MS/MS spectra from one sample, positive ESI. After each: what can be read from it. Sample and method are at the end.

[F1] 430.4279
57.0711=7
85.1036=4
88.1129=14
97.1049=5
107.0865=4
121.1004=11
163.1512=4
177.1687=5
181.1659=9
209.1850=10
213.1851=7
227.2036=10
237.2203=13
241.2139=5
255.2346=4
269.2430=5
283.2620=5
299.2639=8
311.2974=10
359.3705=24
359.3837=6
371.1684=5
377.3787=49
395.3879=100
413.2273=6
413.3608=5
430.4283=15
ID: Ion formula probably C26H56NO3+. This scan alone may not settle the call. It comes off at 3.7 min.
Peak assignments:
- 88.1129 = C5H14N+
- 107.0865 = C8H11+
- 121.1004 = C9H13+
- 213.1851 = C13H25O2+
- 377.3787 = C26H49O+ (loss of 2 H2O + NH3)
- 395.3879 = C26H51O2+ (loss of H2O + NH3)
- 430.4283 = C26H56NO3+ precursor

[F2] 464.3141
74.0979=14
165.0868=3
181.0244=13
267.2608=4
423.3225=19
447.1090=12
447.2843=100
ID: Tentative formulas, best first: C25H42N3O5+, score 0.15. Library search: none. It comes off at 3.7 min.

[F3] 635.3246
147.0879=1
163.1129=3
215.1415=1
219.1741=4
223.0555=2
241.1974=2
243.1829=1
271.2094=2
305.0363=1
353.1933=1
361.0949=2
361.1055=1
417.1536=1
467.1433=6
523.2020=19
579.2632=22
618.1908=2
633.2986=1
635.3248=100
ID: Losses from the precursor: C4H8 to 579.2632. Low-mass fragments fit 163.1129 C11H15O+. Formula: undetermined. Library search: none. It comes off at 3.7 min.

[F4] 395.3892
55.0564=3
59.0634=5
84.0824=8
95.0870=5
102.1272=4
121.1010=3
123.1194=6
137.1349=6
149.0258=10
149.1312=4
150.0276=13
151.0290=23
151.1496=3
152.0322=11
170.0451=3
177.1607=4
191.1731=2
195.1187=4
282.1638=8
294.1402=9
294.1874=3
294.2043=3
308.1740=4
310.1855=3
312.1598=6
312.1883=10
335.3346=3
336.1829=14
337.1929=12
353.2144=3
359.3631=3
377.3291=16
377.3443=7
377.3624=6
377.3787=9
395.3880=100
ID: Losses from the precursor: H2O to 377.3787. Low-mass fragments fit 121.1010 C9H13+, 102.1272 C6H16N+. Formula: undetermined. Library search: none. It comes off at 3.7 min.

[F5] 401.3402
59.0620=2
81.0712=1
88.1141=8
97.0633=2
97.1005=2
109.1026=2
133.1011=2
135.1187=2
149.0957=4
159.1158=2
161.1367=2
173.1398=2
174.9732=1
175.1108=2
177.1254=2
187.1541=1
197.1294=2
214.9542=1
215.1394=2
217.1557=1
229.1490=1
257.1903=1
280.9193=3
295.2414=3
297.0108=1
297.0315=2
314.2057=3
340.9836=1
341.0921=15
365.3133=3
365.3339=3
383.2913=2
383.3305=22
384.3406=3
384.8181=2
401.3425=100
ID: Ion C27H45O2+, likely [M+H]+ of C27H44O2; structure open. It comes off at 3.7 min.

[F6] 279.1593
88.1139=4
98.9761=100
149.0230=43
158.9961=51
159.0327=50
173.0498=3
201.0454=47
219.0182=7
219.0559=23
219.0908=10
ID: Reads as calcium adduct ion (CaC10H27N2O4+). It comes off at 3.8 min.

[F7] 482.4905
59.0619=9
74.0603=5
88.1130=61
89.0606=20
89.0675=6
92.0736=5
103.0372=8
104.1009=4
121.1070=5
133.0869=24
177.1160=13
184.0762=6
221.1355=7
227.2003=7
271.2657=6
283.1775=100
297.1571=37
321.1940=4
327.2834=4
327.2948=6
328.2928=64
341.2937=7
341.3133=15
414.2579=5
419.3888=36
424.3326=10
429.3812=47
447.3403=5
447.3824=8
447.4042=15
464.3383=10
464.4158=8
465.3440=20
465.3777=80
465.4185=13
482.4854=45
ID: Low-mass fragments fit 133.0869 C6H13O3+, 89.0606 C4H9O2+, 88.1130 C5H14N+, 74.0603 C3H8NO+. Possible markers: 133.0869 (polyethylene glycol unit), 89.0606 (polyethylene glycol unit). Formula: undetermined. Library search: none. It comes off at 3.8 min.

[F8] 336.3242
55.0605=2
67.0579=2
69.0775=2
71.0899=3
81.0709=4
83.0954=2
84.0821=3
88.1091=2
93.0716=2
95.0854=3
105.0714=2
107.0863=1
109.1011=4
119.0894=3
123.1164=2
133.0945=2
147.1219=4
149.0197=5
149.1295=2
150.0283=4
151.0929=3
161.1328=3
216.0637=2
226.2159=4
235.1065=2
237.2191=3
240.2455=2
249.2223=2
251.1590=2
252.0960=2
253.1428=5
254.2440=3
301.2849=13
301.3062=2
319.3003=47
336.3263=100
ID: The ion is C22H42NO+. This scan alone may not settle the call. It comes off at 3.8 min.
Peak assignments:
- 81.0709 = C6H9+
- 95.0854 = C7H11+
- 109.1011 = C8H13+
- 161.1328 = C12H17+
- 226.2159 = C14H28NO+
- 249.2223 = C17H29O+ (loss of C5H13N)
- 319.3003 = C22H39O+ (loss of NH3)
- 336.3263 = C22H42NO+ precursor

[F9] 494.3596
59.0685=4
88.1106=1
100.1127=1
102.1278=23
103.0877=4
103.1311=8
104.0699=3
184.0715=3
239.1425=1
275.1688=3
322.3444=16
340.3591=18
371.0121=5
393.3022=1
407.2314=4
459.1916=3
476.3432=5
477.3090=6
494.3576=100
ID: The ion is C25H53NO6P+. This scan alone may not settle the call. It comes off at 3.8 min.

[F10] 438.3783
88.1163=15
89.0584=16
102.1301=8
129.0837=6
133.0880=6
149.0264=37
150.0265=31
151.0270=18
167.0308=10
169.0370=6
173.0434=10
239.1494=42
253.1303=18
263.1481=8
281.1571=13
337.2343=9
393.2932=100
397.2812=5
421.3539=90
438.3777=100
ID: Ion formula probably C23H52NO6+. The call may need more than this one scan. It comes off at 3.9 min.

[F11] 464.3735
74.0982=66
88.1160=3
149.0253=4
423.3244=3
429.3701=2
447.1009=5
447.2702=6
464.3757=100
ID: Ion formula probably C28H50NO4+. This scan alone may not settle the call. It comes off at 4.0 min.

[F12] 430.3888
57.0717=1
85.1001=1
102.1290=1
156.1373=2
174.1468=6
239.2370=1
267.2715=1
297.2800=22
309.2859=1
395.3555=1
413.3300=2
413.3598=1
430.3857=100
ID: Tentative formulas, best first: C25H52NO4+, score 0.54. Assuming C25H52NO4+: main product ions: 297.2800 C19H37O2+, 239.2370 C16H31O+. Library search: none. It comes off at 4.0 min.

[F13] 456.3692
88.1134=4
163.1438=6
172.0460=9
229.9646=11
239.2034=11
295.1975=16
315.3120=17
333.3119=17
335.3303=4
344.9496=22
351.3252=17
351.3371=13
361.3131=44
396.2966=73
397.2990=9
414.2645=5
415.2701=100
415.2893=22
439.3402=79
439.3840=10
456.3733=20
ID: The ion is C26H50NO5+. This scan alone may not settle the call. Some main peaks are unassigned, so the spectrum may be mixed. It comes off at 4.0 min.

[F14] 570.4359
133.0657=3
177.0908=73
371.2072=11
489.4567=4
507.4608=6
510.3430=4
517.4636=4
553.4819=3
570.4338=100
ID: Tentative formulas, best first: C32H60NO7+, score 0.42. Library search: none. It comes off at 4.0 min.

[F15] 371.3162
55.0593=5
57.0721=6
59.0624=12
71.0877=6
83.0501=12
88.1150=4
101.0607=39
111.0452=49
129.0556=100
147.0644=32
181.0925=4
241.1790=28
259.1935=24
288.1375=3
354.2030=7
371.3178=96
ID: The ion is C22H43O4+. Likely class: Fatty Acyls. This scan alone may not settle the call. It comes off at 4.1 min.
Peak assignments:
- 83.0501 = C5H7O+
- 101.0607 = C5H9O2+
- 129.0556 = C6H9O3+
- 241.1790 = C14H25O3+
- 371.3178 = C22H43O4+ precursor

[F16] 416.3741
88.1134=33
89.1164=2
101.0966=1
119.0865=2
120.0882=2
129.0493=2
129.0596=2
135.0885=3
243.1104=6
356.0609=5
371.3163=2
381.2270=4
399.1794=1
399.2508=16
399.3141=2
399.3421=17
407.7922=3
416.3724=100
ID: The ion is C24H50NO4+. This scan alone may not settle the call. It comes off at 4.2 min.

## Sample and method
Run type: pooled QC
Method: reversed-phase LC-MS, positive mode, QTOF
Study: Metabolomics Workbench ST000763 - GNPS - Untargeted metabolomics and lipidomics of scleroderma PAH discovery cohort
